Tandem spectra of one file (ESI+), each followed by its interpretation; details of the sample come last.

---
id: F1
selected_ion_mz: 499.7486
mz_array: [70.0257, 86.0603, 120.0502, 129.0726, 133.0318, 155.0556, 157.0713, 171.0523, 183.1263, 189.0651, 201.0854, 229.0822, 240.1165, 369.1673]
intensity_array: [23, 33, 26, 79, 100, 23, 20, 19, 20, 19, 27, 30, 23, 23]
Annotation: Low-mass fragments fit 86.0603 C4H8NO+. No confident formula. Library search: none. Observed at 168 s.

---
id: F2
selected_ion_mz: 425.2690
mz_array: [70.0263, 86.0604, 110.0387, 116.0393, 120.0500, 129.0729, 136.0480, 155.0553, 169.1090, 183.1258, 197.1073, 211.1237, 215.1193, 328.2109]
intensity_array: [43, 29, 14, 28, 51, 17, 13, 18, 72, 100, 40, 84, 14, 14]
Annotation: Low-mass fragments fit 86.0604 C4H8NO+. No confident formula. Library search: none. Observed at 169 s.

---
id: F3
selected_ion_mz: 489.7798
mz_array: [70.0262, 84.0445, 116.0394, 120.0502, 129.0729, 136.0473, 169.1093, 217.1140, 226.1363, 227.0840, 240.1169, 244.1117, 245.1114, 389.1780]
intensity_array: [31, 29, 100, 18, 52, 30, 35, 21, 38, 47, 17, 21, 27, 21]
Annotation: Low-mass fragments fit 84.0445 C4H6NO+. Often a marker: 84.0445 (glutamate or glutamine fragment); isomers are possible. No confident formula. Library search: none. Observed at 172 s.

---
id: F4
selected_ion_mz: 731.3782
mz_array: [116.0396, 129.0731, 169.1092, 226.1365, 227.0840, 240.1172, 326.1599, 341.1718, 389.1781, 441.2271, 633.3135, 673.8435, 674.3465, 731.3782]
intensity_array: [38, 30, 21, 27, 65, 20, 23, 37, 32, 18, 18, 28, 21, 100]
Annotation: No confident formula. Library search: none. Observed at 174 s.

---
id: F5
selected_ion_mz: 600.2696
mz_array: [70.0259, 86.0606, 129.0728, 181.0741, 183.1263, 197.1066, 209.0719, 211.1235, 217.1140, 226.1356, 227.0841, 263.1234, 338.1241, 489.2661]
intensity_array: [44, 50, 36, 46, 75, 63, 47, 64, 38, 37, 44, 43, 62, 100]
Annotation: Low-mass fragments fit 86.0606 C4H8NO+. No confident formula. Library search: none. Observed at 180 s.

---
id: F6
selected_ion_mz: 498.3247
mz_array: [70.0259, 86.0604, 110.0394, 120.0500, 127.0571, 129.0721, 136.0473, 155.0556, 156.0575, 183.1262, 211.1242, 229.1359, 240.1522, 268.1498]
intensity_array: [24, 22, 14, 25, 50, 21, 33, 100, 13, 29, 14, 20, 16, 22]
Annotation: Low-mass fragments fit 86.0604 C4H8NO+. No confident formula. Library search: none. Observed at 183 s.

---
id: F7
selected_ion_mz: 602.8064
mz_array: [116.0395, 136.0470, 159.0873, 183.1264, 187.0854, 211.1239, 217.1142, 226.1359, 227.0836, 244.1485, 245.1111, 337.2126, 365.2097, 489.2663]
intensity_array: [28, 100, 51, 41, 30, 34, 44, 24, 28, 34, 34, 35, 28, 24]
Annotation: No confident formula. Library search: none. Observed at 184 s.

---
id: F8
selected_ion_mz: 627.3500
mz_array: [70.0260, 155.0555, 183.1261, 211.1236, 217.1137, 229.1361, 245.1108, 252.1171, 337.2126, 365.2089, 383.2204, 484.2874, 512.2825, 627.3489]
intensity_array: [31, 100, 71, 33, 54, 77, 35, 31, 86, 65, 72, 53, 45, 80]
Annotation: No confident formula. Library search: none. Observed at 185 s.

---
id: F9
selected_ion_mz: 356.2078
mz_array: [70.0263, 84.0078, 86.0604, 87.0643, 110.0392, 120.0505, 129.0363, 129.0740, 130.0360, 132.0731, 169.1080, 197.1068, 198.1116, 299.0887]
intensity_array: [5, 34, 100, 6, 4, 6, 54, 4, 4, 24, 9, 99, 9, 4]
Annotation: Low-mass fragments fit 169.1080 C7H13N4O+, 86.0604 C4H8NO+, 84.0078 C3H2NO2+. No confident formula. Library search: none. Observed at 186 s.

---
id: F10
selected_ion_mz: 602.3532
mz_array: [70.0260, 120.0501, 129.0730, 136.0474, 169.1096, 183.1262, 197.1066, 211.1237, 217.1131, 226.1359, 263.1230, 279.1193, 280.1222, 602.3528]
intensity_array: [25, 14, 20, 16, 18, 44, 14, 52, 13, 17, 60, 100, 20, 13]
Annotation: No confident formula. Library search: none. Observed at 187 s.

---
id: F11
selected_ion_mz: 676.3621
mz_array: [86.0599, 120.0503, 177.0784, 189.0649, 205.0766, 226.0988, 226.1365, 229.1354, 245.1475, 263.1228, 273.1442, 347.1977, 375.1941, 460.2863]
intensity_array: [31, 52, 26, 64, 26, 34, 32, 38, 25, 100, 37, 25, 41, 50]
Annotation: Low-mass fragments fit 86.0599 C4H8NO+. No confident formula. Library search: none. Observed at 201 s.

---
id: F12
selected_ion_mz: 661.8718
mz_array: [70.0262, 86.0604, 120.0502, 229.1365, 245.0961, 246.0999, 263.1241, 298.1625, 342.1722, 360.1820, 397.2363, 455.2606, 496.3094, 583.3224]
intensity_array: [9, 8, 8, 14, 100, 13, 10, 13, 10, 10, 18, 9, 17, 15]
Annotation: Low-mass fragments fit 86.0604 C4H8NO+. No confident formula. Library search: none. Observed at 208 s.

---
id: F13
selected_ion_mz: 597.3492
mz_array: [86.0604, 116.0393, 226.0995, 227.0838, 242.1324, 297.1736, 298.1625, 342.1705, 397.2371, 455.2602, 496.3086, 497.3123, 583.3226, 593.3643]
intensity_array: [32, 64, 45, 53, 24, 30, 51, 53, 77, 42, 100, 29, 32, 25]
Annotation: Low-mass fragments fit 86.0604 C4H8NO+. No confident formula. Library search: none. Observed at 210 s.

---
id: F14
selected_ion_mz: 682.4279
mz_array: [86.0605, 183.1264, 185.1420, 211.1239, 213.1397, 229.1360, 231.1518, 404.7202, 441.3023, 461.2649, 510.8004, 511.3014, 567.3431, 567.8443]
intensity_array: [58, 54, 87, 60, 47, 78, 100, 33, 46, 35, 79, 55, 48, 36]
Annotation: Low-mass fragments fit 86.0605 C4H8NO+. No confident formula. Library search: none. Observed at 213 s.

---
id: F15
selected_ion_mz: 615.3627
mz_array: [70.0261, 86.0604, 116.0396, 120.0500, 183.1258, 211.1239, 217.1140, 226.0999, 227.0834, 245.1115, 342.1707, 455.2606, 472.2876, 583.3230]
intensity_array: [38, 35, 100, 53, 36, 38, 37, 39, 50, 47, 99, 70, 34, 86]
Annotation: Low-mass fragments fit 86.0604 C4H8NO+. No confident formula. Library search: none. Observed at 221 s.

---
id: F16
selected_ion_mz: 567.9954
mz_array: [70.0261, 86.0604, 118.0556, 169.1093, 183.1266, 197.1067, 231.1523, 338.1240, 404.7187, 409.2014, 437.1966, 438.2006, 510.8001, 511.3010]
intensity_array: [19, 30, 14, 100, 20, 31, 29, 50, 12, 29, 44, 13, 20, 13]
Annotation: Low-mass fragments fit 86.0604 C4H8NO+. No confident formula. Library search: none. Observed at 223 s.

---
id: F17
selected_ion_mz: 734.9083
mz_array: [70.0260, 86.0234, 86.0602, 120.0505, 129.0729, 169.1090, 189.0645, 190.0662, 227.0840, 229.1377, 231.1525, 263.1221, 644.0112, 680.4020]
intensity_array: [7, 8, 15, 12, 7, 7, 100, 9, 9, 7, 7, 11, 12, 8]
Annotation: Low-mass fragments fit 86.0602 C4H8NO+, 86.0234 C3H4NO2+. No confident formula. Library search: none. Observed at 234 s.

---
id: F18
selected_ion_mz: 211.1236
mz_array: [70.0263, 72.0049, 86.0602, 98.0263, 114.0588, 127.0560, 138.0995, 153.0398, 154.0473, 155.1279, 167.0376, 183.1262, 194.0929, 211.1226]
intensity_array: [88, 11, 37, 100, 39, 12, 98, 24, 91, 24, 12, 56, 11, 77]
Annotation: No confident formula. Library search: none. Observed at 238 s.

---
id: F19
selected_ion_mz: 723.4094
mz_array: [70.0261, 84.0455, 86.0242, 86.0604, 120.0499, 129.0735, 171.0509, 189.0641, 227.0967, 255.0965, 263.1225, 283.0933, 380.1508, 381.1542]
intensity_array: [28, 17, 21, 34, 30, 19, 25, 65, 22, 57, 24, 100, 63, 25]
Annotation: Low-mass fragments fit 86.0604 C4H8NO+, 86.0242 C3H4NO2+. No confident formula. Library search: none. Observed at 241 s.

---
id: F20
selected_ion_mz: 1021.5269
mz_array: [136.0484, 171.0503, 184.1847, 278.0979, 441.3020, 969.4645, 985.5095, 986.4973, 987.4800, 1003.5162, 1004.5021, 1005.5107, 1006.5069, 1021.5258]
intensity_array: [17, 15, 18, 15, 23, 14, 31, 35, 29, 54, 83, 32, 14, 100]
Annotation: Neutral losses: H2O to 1003.5162. No confident formula. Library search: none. Observed at 243 s.

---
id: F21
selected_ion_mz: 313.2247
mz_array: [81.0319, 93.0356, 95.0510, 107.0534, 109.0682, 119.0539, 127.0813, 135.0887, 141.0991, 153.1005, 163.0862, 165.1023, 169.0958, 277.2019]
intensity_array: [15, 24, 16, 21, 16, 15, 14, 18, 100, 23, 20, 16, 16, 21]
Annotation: Neutral losses: 2 H2O to 277.2019. Low-mass fragments fit 165.1023 C9H13N2O+. No confident formula. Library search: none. Observed at 244 s.

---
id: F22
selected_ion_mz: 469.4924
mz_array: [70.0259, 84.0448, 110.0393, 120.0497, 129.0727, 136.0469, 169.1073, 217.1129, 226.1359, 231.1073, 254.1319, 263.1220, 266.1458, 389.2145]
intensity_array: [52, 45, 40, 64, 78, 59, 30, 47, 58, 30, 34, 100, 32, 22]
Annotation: Low-mass fragments fit 84.0448 C4H6NO+. Often a marker: 84.0448 (glutamate or glutamine fragment); isomers are possible. No confident formula. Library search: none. Observed at 245 s.

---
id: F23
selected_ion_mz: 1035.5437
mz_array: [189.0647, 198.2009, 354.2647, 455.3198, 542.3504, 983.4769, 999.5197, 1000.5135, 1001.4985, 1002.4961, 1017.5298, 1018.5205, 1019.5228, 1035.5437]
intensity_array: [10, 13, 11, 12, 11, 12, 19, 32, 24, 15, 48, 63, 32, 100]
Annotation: Neutral losses: H2O to 1017.5298, 2 H2O to 999.5197. No confident formula. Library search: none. Observed at 250 s.

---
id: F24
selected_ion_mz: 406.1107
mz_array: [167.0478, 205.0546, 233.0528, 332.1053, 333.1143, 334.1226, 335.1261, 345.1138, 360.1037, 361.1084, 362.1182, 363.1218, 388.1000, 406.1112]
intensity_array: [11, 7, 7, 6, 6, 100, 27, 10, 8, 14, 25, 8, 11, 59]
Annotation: Neutral losses: H2O to 388.1000. No confident formula. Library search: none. Observed at 254 s.

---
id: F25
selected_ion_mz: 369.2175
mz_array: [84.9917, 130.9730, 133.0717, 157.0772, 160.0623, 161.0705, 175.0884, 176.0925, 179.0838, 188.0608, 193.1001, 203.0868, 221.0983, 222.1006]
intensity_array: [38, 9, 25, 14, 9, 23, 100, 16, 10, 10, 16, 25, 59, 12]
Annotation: Low-mass fragments fit 161.0705 C9H9N2O+. No confident formula. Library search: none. Observed at 257 s.

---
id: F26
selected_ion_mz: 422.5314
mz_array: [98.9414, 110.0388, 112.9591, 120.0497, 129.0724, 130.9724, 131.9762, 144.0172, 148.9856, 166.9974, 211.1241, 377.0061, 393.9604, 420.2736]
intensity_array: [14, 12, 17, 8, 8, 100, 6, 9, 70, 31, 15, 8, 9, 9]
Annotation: Reads as inorganic or metal-containing ion. Observed at 263 s.

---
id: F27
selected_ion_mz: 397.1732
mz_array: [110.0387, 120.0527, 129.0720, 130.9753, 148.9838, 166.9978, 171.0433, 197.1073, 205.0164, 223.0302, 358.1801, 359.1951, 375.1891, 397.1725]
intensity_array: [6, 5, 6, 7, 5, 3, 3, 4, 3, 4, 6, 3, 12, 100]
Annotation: Tentative composition C20H26N2NaO5+. This scan alone may not settle the call. Observed at 275 s.

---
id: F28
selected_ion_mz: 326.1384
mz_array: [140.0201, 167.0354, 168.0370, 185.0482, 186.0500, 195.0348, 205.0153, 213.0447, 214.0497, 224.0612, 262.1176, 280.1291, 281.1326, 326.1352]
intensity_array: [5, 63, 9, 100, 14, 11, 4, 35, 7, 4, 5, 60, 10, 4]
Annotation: Tentative composition C19H20NO4+. Observed at 277 s.

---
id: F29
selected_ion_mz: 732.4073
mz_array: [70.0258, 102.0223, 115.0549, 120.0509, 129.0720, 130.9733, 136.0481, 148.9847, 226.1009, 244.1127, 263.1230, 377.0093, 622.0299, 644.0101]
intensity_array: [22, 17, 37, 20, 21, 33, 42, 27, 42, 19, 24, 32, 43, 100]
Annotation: No confident formula. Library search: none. Observed at 282 s.

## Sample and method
Organism or sample type: Staphylococcus sp.
Instrument: impact HD
Extract: SPE HLB, 100% MeOH elution
Medium: TSB
Material: culture extract of skin isolate
Setting: human skin isolate
Study: Human Skin Microbiome Isolates
Repository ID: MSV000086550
